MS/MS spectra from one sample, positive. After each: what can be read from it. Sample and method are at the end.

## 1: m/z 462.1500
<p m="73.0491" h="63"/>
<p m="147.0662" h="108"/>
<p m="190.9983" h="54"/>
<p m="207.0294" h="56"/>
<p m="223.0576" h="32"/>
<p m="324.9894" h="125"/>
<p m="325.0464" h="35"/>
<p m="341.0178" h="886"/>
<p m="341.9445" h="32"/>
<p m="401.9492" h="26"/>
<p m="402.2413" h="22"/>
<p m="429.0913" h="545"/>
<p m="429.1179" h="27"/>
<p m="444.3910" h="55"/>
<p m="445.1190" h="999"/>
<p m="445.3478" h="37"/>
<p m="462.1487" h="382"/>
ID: Reads as siloxane background ion. RT = 11.2 min

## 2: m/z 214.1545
<p m="69.9628" h="22"/>
<p m="77.0404" h="53"/>
<p m="85.0407" h="125"/> [C3H5N2O+]
<p m="95.0877" h="23"/>
<p m="112.9681" h="72"/>
<p m="113.0351" h="461"/> [C4H5N2O2+]
<p m="113.9508" h="121"/>
<p m="127.0868" h="220"/> [C6H11N2O+]
<p m="131.0784" h="41"/>
<p m="140.9985" h="46"/>
<p m="154.9778" h="76"/>
<p m="155.0805" h="383"/> [C7H11N2O2+]
<p m="158.0246" h="31"/>
<p m="172.1108" h="31"/>
<p m="172.9885" h="286"/>
<p m="197.0709" h="35"/>
<p m="197.1283" h="999"/> [C10H17N2O2+]
<p m="214.1554" h="594"/> [C10H20N3O2+ (precursor)]
ID: Tentative composition C10H20N3O2+. RT = 15.2 min

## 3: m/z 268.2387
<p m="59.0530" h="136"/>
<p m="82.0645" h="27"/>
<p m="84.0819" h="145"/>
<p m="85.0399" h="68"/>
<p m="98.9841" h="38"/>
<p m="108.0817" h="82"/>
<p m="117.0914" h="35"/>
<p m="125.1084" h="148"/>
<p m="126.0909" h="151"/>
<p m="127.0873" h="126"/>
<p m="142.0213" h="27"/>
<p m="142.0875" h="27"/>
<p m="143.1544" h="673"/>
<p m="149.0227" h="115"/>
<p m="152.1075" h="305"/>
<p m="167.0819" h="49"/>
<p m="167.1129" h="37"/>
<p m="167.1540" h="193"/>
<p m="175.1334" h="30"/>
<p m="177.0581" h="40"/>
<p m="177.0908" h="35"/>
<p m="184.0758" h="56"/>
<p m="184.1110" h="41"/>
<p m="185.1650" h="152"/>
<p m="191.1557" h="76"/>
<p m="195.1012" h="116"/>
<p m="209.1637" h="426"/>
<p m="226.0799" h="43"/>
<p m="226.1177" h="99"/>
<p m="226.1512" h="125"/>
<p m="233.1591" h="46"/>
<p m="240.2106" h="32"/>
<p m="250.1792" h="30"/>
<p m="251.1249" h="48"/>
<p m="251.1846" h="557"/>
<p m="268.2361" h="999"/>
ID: Small ions: 167.1540 C10H19N2+, 152.1075 C9H14NO+, 143.1544 C8H19N2+, 127.0873 C6H11N2O+, 125.1084 C7H13N2+, 108.0817 C7H10N+, 85.0399 C3H5N2O+. Formula: undetermined. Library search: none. RT = 11.9 min

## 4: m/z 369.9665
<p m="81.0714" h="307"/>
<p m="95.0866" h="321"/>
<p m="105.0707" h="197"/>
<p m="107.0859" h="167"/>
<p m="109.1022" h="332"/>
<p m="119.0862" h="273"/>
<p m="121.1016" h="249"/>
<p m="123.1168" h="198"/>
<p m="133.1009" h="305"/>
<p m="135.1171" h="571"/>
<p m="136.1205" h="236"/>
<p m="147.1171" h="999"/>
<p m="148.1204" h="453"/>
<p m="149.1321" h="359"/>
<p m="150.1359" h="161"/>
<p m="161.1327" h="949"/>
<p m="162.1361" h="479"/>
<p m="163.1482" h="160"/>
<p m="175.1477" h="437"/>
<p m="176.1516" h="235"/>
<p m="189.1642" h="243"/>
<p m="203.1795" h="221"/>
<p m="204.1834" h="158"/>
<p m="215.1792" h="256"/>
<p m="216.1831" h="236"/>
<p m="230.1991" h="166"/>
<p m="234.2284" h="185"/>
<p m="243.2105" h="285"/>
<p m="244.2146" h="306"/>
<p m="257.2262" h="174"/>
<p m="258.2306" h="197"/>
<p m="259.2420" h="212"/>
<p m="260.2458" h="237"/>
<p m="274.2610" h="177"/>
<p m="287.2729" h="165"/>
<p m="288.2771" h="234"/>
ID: Small ions: 163.1482 C12H19+, 161.1327 C12H17+, 149.1321 C11H17+, 147.1171 C11H15+, 135.1171 C10H15+, 133.1009 C10H13+, 123.1168 C9H15+, 121.1016 C9H13+, 119.0862 C9H11+, 109.1022 C8H13+, 107.0859 C8H11+, 105.0707 C8H9+, 95.0866 C7H11+. Formula: undetermined. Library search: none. RT = 11.0 min

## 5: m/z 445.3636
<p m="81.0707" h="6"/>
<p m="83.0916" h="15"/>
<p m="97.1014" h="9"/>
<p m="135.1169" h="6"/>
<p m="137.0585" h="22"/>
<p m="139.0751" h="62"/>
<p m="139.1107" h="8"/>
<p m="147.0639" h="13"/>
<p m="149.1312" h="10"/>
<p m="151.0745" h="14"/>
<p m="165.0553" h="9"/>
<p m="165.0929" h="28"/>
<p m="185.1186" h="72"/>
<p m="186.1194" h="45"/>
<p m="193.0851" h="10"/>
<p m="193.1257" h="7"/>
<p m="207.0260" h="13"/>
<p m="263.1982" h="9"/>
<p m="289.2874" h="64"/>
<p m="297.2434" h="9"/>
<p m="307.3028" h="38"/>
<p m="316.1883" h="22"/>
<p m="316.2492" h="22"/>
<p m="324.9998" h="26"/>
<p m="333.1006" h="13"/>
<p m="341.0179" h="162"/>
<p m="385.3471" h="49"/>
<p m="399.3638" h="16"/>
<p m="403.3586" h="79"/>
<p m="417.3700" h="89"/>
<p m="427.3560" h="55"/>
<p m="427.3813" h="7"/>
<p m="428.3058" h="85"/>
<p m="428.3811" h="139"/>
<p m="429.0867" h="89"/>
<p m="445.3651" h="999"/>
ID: Mass differences fit CO to 417.3700. Small ions: 97.1014 C7H13+. Formula: undetermined. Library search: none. RT = 12.1 min

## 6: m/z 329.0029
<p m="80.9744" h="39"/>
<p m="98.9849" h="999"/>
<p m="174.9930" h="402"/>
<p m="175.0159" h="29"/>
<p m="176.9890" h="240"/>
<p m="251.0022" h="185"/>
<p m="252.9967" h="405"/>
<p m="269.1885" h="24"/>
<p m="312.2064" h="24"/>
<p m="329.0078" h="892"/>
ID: Formula: undetermined. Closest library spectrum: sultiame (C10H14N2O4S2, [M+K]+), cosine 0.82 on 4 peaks; too weak to name it. RT = 11.2 min

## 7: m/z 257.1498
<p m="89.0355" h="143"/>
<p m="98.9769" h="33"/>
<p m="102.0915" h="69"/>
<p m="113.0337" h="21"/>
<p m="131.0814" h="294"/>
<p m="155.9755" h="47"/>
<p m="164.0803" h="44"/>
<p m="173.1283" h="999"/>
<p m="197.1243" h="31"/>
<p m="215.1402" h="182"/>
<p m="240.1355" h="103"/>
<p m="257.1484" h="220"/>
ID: Mass differences fit C2H2O to 215.1402. Candidate ion formulas, none certain: C12H21N2O4+ 0.61. If right, neutral C12H20N2O4, [M+H]+. Under C12H21N2O4+: main product ions: 215.1402 C10H19N2O3+, 173.1283 C8H17N2O2+, 131.0814 C5H11N2O2+, 102.0915 C5H12NO+, 89.0355 C2H5N2O2+. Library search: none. RT = 12.5 min

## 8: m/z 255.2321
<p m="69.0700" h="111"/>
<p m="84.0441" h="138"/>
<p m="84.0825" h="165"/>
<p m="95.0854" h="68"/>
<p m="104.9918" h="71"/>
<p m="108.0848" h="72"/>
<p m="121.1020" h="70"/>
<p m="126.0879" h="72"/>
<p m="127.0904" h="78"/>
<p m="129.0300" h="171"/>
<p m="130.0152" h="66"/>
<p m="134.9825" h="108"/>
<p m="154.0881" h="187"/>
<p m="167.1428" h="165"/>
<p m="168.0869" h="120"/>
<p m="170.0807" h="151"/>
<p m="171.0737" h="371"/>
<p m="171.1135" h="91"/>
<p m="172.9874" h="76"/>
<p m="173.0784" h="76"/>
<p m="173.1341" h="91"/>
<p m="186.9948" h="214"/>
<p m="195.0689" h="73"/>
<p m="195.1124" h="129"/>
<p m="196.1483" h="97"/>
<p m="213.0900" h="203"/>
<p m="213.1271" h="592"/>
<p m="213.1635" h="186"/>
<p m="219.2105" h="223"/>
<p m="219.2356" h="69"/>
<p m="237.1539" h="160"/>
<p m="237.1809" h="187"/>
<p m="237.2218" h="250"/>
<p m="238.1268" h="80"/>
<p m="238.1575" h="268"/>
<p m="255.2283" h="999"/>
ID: Mass differences fit H2O to 237.2218, 2 H2O to 219.2105. Small ions: 95.0854 C7H11+, 69.0700 C5H9+. Formula: undetermined. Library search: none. RT = 15.8 min

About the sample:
Source: Homo sapiens
Material: plasma
Study: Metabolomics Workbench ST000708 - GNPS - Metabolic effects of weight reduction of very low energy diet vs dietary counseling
